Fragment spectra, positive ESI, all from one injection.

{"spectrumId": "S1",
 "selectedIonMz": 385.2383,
 "ms2": {"74.9311": 812,"79.0252": 441,"81.0680": 681,"91.0516": 840,"95.0859": [558, "C7H11+"],"105.0702": [1569, "C8H9+"],"107.0861": [553, "C8H11+"],"121.0960": 595,"123.1247": 801,"133.0662": [7988, "C9H9O+"],"134.0715": 504,"135.0791": 665,"136.0849": 1104,"136.9797": 553,"138.0975": 493,"145.0987": 754,"147.0808": [632, "C10H11O+"],"148.1302": 579,"149.1004": 2064,"152.9482": 655,"159.1162": 475,"163.1105": 992,"170.9590": 710,"175.1509": 720,"184.1315": 712,"188.9704": 574,"206.1674": 428,"213.1624": 645,"217.1554": [457, "C13H22NaO+"],"237.1378": 634,"293.1841": 436,"307.2553": 506,"309.1482": 538,"325.2187": [692, "C22H29O2+ loss of H5NaO2"],"327.2299": 731,"385.2360": [10000, "precursor"]}}
Tentative composition C22H34NaO4+. Another ion of the same compound would help confirm this. Estimated probability 0.80. RT 233 s.

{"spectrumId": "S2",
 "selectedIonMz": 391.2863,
 "ms2": {"81.0673": 3750,"93.0704": [4875, "C7H9+"],"95.0878": 2423,"105.0706": [3562, "C8H9+"],"107.0863": [1740, "C8H11+"],"109.1043": 2075,"117.0685": [2131, "C9H9+"],"119.0854": [6421, "C9H11+"],"121.1062": 2340,"125.0976": [1658, "C8H13O+"],"129.0722": 2340,"131.0881": 1809,"133.1019": [4231, "C10H13+"],"135.0819": [2644, "C9H11O+"],"145.1021": [4585, "C11H13+"],"146.0811": 1613,"147.0803": [4915, "C10H11O+"],"147.1201": 2068,"149.0955": [4072, "C10H13O+"],"159.0811": [1866, "C11H11O+"],"161.0972": [1853, "C11H13O+"],"161.1346": [3984, "C12H17+"],"170.0793": 1499,"171.1279": 2378,"173.1333": [3403, "C13H17+"],"175.1125": [6401, "C12H15O+"],"177.1289": [2227, "C12H17O+"],"189.0970": 1809,"199.1468": [1638, "C15H19+"],"201.1274": [2006, "C14H17O+"],"203.1424": [3149, "C14H19O+"],"215.1453": [4041, "C15H19O+"],"217.1577": [10000, "C15H21O+"],"229.1657": 3289,"267.2137": 1644,"285.2199": [3872, "C20H29O+"]}}
Tentative composition C24H39O4+. Estimated probability 0.60. RT 251 s.

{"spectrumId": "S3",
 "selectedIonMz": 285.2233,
 "ms2": {"81.0704": [2151, "C6H9+"],"107.0876": [1353, "C8H11+"],"109.1014": [947, "C8H13+"],"119.0858": [3142, "C9H11+"],"121.1046": 904,"129.0719": [1064, "C10H9+"],"131.0864": [1715, "C10H11+"],"133.0786": 1049,"133.1007": [1298, "C10H13+"],"135.1164": [1033, "C10H15+"],"141.0688": [1095, "C11H9+"],"142.0792": 943,"145.1009": [1445, "C11H13+"],"146.1107": 1344,"147.0807": [2078, "C10H11O+"],"155.0887": 1813,"156.0956": 2117,"157.1017": [2979, "C12H13+"],"159.0799": [939, "C11H11O+"],"159.1146": 2620,"160.0826": 1154,"161.0964": [1150, "C11H13O+"],"161.1324": [1929, "C12H17+"],"169.1049": 1340,"171.1154": [1216, "C13H15+"],"173.0958": [1060, "C12H13O+"],"187.1138": [1360, "C13H15O+ loss of C7H14"],"187.1480": [2300, "C14H19+ loss of C6H10O"],"197.1343": [1220, "C15H17+ loss of C5H12O"],"199.1476": [2405, "C15H19+ loss of C5H10O"],"211.1501": [1434, "C16H19+ loss of C4H10O"],"217.1613": [1072, "C15H21O+ loss of C5H8"],"229.1577": [2238, "C16H21O+ loss of C4H8"],"243.1776": [1107, "C17H23O+ loss of C3H6"],"257.2254": [1064, "C19H29+ loss of CO"],"285.2230": [10000, "precursor"]}}
Tentative composition C20H29O+. Estimated probability 0.58. RT 250 s.

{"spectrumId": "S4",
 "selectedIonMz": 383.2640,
 "ms2": {"81.0692": [1010, "C6H9+"],"91.0552": [420, "C7H7+"],"95.0861": [651, "C7H11+"],"105.0684": [551, "C8H9+"],"107.0853": [993, "C8H11+"],"109.1020": [1130, "C8H13+"],"117.0683": 337,"119.0876": [637, "C9H11+"],"121.0634": [782, "C8H9O+"],"121.1012": [832, "C9H13+"],"123.1175": [598, "C9H15+"],"131.0895": 523,"133.1026": [907, "C10H13+"],"134.1040": 456,"135.0813": [2637, "C9H11O+"],"135.1185": [861, "C10H15+"],"137.0970": [594, "C9H13O+"],"145.1009": [1367, "C11H13+"],"149.0947": 391,"149.1353": 659,"159.1194": 723,"161.1308": 450,"163.1121": [720, "C11H15O+"],"177.1288": 394,"191.1447": [420, "C13H19O+"],"201.1606": 674,"205.1567": [1187, "C14H21O+"],"206.1662": 415,"219.1755": [6909, "C15H23O+"],"220.1777": 970,"231.1759": 616,"269.2300": 385,"287.2357": 1519,"305.1925": 383,"305.2484": 10000,"306.2523": 1730}}
Tentative composition C18H39O8+. This spectrum alone may not be enough to confirm it. Estimated probability 0.53. RT 239 s.

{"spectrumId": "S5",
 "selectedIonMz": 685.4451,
 "ms2": {"81.0694": 465,"119.0911": 307,"133.1061": 698,"147.1167": 347,"159.1162": 863,"161.0970": 391,"199.1579": 436,"257.1885": 308,"323.1960": [5566, "C20H28NaO2+"],"324.1996": 813,"325.2125": [2180, "C20H30NaO2+"],"385.2227": 354,"482.3256": 344,"499.3417": 648,"519.3798": 361,"585.4385": 373,"624.7427": 348,"625.4223": [10000, "C40H58NaO4+ loss of C2H4O2"],"626.4257": 5332,"627.4361": 640,"685.4471": [9209, "precursor"]}}
Tentative composition C42H62NaO6+. Estimated probability 0.55. RT 303 s.

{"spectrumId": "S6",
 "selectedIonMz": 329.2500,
 "ms2": {"77.0319": 1049,"81.0697": [2810, "C6H9+"],"93.0731": 3662,"95.0873": [900, "C7H11+"],"105.0687": [3271, "C8H9+"],"107.0878": 2426,"109.1010": [2120, "C8H13+"],"111.1161": [1151, "C8H15+"],"116.0615": 2104,"117.0711": [939, "C9H9+"],"119.0823": 2214,"123.1192": 1549,"129.0712": [970, "C10H9+"],"131.0841": [2230, "C10H11+"],"131.9745": 1237,"132.0882": 2035,"135.1185": [3279, "C10H15+"],"137.9492": 1197,"145.0971": 2832,"161.1323": [1503, "C12H17+"],"162.1407": 1049,"168.0955": 1104,"171.1162": [923, "C13H15+"],"173.1267": 1010,"177.1268": [1072, "C12H17O+"],"185.1307": [1010, "C14H17+"],"187.1481": [1870, "C14H19+"],"199.1486": [2418, "C15H19+"],"212.0903": 1753,"233.1611": 1510,"238.9119": 1237,"239.2399": 978,"247.1982": 970,"258.1410": 1017,"265.8918": 1002,"269.2254": [10000, "C20H29+ loss of C2H4O2"]}}
Tentative composition C22H33O2+. Estimated probability 0.87. RT 278 s.

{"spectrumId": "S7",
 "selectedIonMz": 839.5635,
 "ms2": {"81.9659": 388,"83.0850": [405, "C6H11+"],"111.1157": [426, "C8H15+"],"117.0730": 367,"137.0879": 407,"137.1340": [700, "C10H17+"],"139.0754": 386,"154.9926": 760,"158.9435": 480,"173.1380": 894,"218.0714": 388,"259.1202": 363,"267.0098": 370,"270.2331": 424,"288.2454": 1133,"303.2307": 381,"310.2297": 997,"311.2309": 433,"343.2243": 789,"357.1275": 377,"371.2406": 990,"385.2320": [599, "C22H34NaO4+"],"410.6663": 396,"417.2263": 377,"425.6725": 646,"429.2584": 1016,"430.2715": 775,"430.3688": 360,"431.2334": 1442,"431.2797": 10000,"432.2751": 1804,"433.2626": [1157, "C25H37O6+"],"452.3193": 480,"459.2453": 379,"470.3435": 410,"546.2601": 379}}
Tentative composition C48H80NaO10+. Estimated probability 0.88. RT 243 s.

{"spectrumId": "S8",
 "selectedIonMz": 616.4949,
 "ms2": {"90.9750": 417,"98.0616": [230, "C5H8NO+"],"107.0857": [220, "C8H11+"],"111.1174": [286, "C8H15+"],"119.0875": [568, "C9H11+"],"121.1087": 258,"129.0735": 187,"131.0865": [514, "C10H11+"],"133.1033": [240, "C10H13+"],"144.0679": 239,"145.1017": [664, "C11H13+"],"149.1049": 243,"157.1031": [793, "C12H13+"],"161.0942": 232,"162.9978": 261,"173.0952": [407, "C12H13O+"],"175.1111": [764, "C12H15O+"],"176.1181": 185,"187.1126": [268, "C13H15O+"],"191.1079": [337, "C12H15O2+"],"201.1319": 193,"229.1199": 256,"235.1348": [653, "C14H19O3+"],"247.1326": [254, "C15H19O3+"],"308.6656": 235,"336.3649": [469, "C23H46N+"],"338.3775": [4011, "C23H48N+"],"339.3838": 1210,"352.3944": [225, "C24H50N+"],"354.3732": [1533, "C23H48NO+"],"355.3777": 224,"378.3699": [317, "C25H48NO+"],"379.3820": 211,"426.3948": [216, "C26H52NO3+"],"588.5012": [751, "C37H66NO4+ loss of CO"],"616.4944": [10000, "precursor"]}}
Tentative composition C38H66NO5+. Estimated probability 0.58. RT 386 s.

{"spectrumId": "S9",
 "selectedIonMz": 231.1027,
 "ms2": {"74.9293": 1383,"113.9465": 614,"115.0532": [1423, "C9H7+"],"116.0605": 1279,"121.0646": [547, "C8H9O+"],"128.0607": 1002,"131.0868": [1187, "C10H11+"],"141.0717": [2932, "C11H9+ loss of C3H6O3"],"142.0766": 2866,"144.0586": 2681,"145.0645": [2319, "C10H9O+ loss of C4H6O2"],"147.0823": [1339, "C10H11O+ loss of C4H4O2"],"152.0627": 1294,"152.9517": 1691,"155.0655": 795,"155.0882": 1028,"157.0968": 670,"159.0834": 2998,"160.0861": 1490,"165.0815": 832,"167.0870": [592, "C13H11+ loss of CH2O2 + H2O"],"169.0658": [3088, "C12H9O+ loss of C2H6O2"],"170.0753": 910,"170.9578": 1250,"173.0635": 902,"173.0946": [684, "C12H13O+ loss of C2H2O2"],"174.0461": 573,"185.0969": [5591, "C13H13O+ loss of CH2O2"],"187.0779": [10000, "C12H11O2+ loss of C2H4O"],"188.0810": 1705,"195.0787": [584, "C14H11O+ loss of 2 H2O"],"198.0714": 1013,"202.1027": 4614,"203.1079": 1531,"213.0916": [1124, "C14H13O2+ loss of H2O"],"231.1056": 2303}}
Tentative composition C14H15O3+. Estimated probability 0.84. RT 260 s.

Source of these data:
MS platform: Maxis II HD Bruker q-TOF
Sample: run type: standard
Dataset: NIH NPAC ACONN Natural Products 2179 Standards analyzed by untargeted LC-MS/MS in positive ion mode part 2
